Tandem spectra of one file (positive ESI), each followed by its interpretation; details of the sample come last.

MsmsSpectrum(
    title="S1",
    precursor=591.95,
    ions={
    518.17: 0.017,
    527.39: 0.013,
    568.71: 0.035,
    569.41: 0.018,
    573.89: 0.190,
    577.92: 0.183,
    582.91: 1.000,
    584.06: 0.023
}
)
Likely inorganic or metal-containing ion. Elutes at 10.5 min.

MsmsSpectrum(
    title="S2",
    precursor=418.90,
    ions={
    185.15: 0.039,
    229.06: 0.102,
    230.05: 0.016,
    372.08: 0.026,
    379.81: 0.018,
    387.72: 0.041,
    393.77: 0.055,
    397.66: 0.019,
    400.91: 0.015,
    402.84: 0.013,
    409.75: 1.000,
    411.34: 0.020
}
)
Likely inorganic or metal-containing ion. Elutes at 13.9 min.

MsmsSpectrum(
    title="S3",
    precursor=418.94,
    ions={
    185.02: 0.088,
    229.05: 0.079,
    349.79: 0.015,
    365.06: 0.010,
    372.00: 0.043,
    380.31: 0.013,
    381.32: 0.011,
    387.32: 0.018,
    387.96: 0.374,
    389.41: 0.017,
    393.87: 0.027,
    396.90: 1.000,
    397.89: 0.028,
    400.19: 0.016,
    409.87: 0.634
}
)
Likely inorganic or metal-containing ion. Elutes at 15.4 min.

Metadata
Sample origin: Okeania erythroflocculosa
Acquired on: LTQ Advantage Max spectrometer
Method: LTQ Advantage Max
Study: Cyanobacteria, Okeania erythroflocculosa
